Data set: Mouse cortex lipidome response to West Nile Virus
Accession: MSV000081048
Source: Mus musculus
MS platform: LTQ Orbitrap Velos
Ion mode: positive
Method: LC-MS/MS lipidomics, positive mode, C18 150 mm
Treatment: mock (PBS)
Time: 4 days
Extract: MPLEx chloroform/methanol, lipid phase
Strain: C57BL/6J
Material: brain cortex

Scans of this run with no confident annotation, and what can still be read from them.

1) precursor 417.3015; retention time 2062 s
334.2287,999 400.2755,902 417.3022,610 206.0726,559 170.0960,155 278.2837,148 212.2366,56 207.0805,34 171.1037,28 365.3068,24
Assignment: Neutral losses: NH3 to 400.2755. By mass alone: 170.0960 C12H12N+. Candidate ion formulas, none certain: C26H42ClN2+ (score 0.47, explains 98%).

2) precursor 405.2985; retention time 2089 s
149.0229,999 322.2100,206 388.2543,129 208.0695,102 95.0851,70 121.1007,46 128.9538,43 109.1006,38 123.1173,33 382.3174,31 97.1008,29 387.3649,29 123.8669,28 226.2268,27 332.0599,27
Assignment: Ion formula probably C25H41O4+. Estimated probability 0.66.
Fragment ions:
95.0851 C7H11+
121.1007 C9H13+
149.0229 C8H5O3+

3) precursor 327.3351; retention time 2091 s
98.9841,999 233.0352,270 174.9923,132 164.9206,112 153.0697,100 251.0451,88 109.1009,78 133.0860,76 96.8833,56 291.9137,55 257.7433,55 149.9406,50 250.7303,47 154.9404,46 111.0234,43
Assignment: By mass alone: 109.1009 C8H13+.

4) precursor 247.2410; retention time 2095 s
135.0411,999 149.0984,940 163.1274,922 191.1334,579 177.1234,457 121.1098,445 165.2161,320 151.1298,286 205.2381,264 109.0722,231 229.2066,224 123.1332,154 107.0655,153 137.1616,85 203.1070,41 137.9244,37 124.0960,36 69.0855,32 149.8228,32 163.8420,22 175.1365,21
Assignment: The ion is C18H31+. This scan alone may not settle the call. Much of the strong signal is not assigned to this ion.

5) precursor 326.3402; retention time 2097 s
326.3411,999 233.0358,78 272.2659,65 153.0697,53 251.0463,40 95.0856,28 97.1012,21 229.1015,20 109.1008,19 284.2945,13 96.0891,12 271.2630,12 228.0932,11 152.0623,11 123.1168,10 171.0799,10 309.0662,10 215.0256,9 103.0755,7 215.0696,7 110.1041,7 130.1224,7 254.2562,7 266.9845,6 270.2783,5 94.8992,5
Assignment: Ion formula probably C21H44NO+. This scan alone may not settle the call.

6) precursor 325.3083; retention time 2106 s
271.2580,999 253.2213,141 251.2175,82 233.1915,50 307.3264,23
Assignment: The ion is C21H41O2+. This scan alone may not settle the call. Much of the strong signal is not assigned to this ion.

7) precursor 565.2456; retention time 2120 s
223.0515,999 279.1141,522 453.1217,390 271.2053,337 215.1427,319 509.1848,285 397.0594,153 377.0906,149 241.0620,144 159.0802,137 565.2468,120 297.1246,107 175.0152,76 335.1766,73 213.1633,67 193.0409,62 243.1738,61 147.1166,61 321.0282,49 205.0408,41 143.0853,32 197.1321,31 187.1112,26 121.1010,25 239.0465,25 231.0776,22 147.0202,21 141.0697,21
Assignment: Ion formula probably C29H43O7P2+. Estimated probability 0.58.
Fragment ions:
147.1166 C11H15+
159.0802 C11H11O+
175.0152 C6H8O4P+
213.1633 C16H21+
215.1427 C15H19O+
223.0515 C11H12O3P+
241.0620 C11H14O4P+
243.1738 C17H23O+
271.2053 C19H27O+
279.1141 C15H20O3P+
297.1246 C15H22O4P+
321.0282 C11H15O7P2+
335.1766 C19H28O3P+
377.0906 C15H23O7P2+
397.0594 C17H19O7P2+
453.1217 C21H27O7P2+
509.1848 C25H35O7P2+ loss of C4H8
565.2468 C29H43O7P2+ (precursor)

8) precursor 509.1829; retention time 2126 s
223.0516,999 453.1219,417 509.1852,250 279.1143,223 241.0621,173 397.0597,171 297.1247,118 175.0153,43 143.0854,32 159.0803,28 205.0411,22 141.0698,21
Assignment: Likely metal adduct ion. Estimated probability 0.66.

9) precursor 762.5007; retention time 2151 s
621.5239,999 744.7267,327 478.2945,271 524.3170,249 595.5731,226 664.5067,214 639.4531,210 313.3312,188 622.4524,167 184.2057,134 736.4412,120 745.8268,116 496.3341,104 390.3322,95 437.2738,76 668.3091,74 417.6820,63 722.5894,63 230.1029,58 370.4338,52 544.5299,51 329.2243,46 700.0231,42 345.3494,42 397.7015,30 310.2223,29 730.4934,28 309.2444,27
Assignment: Tentatively the lipid PE 36:4 (C41H74NO8P, [M+Na]+). Estimated probability 0.58.
Fragment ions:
184.2057 C12H26N+
230.1029 C10H16NO5+
390.3322 C23H45NNaO2+
544.5299 C33H70NO4+
664.5067 C39H71NO5P+ loss of C2H3NaO3

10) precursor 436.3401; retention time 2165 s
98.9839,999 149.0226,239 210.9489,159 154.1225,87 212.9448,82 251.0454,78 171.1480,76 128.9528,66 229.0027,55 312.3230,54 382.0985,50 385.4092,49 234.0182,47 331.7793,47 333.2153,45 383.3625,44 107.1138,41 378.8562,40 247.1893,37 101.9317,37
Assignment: Ion formula probably C26H46NO4+. This scan alone may not settle the call. Much of the strong signal is not assigned to this ion.

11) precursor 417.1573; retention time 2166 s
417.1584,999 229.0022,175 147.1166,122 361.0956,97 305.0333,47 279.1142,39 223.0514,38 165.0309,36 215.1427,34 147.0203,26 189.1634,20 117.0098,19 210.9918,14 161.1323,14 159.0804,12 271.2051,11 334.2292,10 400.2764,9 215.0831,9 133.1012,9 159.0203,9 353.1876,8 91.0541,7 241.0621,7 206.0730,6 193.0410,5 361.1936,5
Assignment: C19H31O6P2+; most likely C19H30O6P2 as [M+H]+. No structure assigned. Estimated probability 0.81.
Fragment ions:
91.0541 C7H7+
133.1012 C10H13+
147.0203 C5H8O3P+
147.1166 C11H15+
159.0203 C6H8O3P+
159.0804 C11H11O+
161.1323 C12H17+
189.1634 C14H21+
210.9918 C5H9O5P2+
215.0831 C10H16O3P+
215.1427 C15H19O+
223.0514 C11H12O3P+
229.0022 C5H11O6P2+
279.1142 C15H20O3P+
305.0333 C11H15O6P2+
361.0956 C15H23O6P2+ loss of C4H8
417.1584 C19H31O6P2+ (precursor)
Structure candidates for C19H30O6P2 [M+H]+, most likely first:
CC(C)(C)c1ccc(OP2OCC3(COP(O)OC3)CO2)c(C(C)(C)C)c1 50%
not listed 50%

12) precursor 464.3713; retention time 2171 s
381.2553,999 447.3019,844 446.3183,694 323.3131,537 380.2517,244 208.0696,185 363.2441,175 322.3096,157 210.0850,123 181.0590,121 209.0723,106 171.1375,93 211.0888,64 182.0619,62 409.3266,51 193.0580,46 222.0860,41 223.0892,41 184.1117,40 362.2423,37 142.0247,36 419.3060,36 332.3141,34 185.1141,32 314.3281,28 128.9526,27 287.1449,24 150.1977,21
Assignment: The ion is C28H50NO4+. This scan alone may not settle the call. Much of the strong signal is not assigned to this ion.

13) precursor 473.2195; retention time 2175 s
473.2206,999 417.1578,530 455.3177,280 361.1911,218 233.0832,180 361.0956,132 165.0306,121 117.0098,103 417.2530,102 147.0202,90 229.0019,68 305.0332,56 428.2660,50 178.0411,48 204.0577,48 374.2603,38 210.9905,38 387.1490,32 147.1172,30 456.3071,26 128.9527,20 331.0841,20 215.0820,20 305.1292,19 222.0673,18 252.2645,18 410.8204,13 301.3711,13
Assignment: Neutral losses: C4H8 to 417.1578. By mass alone: 147.1172 C11H15+.

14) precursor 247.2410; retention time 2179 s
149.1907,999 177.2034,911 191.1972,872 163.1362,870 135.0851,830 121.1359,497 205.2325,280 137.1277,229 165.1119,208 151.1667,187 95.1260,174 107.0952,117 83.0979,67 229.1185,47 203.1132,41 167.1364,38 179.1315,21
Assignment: The ion is C18H31+. This scan alone may not settle the call. Much of the strong signal is not assigned to this ion.

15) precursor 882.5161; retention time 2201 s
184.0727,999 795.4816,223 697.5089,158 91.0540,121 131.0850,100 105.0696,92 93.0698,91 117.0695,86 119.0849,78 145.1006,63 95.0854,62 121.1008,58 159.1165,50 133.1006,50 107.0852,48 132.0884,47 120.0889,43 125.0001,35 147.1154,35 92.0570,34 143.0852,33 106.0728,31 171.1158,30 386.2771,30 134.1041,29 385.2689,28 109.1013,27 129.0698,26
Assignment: By mass alone: 159.1165 C12H15+, 145.1006 C11H13+, 133.1006 C10H13+, 131.0850 C10H11+, 121.1008 C9H13+, 119.0849 C9H11+, 117.0695 C9H9+, 105.0696 C8H9+, 95.0854 C7H11+, 93.0698 C7H9+, 91.0540 C7H7+.

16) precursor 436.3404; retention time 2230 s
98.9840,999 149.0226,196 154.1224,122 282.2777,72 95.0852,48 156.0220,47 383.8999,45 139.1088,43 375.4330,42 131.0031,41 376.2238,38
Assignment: Ion formula probably C26H46NO4+. This scan alone may not settle the call. Much of the strong signal is not assigned to this ion.

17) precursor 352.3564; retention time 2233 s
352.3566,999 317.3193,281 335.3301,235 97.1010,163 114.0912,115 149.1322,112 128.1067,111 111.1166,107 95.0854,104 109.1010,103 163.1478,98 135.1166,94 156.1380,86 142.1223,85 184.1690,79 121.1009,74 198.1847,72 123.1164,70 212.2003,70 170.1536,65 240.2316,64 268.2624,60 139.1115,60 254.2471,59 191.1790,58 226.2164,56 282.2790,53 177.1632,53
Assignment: Tentatively the lipid FA 23:1 amide (C23H45NO, [M+H]+). Estimated probability 0.52.
Fragment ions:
95.0854 C7H11+
97.1010 C7H13+
109.1010 C8H13+
111.1166 C8H15+
114.0912 C6H12NO+
121.1009 C9H13+
123.1164 C9H15+
128.1067 C7H14NO+
135.1166 C10H15+
139.1115 C9H15O+
142.1223 C8H16NO+
149.1322 C11H17+
156.1380 C9H18NO+
163.1478 C12H19+
170.1536 C10H20NO+
177.1632 C13H21+
184.1690 C11H22NO+
191.1790 C14H23+
198.1847 C12H24NO+
212.2003 C13H26NO+
226.2164 C14H28NO+
240.2316 C15H30NO+
254.2471 C16H32NO+ loss of C7H14
268.2624 C17H34NO+ loss of C6H12
282.2790 C18H36NO+ loss of C5H10
317.3193 C23H41+ loss of H2O + NH3
335.3301 C23H43O+ loss of NH3
352.3566 C23H46NO+ (precursor)

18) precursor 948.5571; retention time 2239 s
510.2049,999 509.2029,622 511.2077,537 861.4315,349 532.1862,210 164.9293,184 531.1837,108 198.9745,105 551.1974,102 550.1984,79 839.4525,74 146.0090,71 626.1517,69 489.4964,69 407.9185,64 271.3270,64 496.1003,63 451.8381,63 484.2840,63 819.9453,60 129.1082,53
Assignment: Ion formula probably C51H83NO13P+. This ion alone may not settle the call. Estimated probability 0.55.
Fragment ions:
484.2840 C32H38NO3+
511.2077 C25H36O9P+
532.1862 C27H33O9P+•

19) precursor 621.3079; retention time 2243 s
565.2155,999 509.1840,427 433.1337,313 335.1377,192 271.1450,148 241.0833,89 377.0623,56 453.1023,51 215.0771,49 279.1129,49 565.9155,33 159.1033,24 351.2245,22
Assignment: C33H51O7P2+; most likely C33H50O7P2 as [M+H]+. No structure assigned. This scan alone may not settle the call. Estimated probability 0.89.
Fragment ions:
271.1450 C14H24O3P+
335.1377 C11H29O7P2+
433.1337 C22H27O5P2+
509.1840 C25H35O7P2+
Structure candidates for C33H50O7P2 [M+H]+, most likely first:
CC(C)(C)c1ccc(OP2OCC3(CO2)COP(=O)(Oc2ccc(C(C)(C)C)cc2C(C)(C)C)OC3)c(C(C)(C)C)c1 29%
CC(C)(C)c1ccc(OP2(=O)OCC3(CO2)COP(=O)(c2ccc(C(C)(C)C)cc2C(C)(C)C)OC3)c(C(C)(C)C)c1 (in silico) 3%
not listed 68%
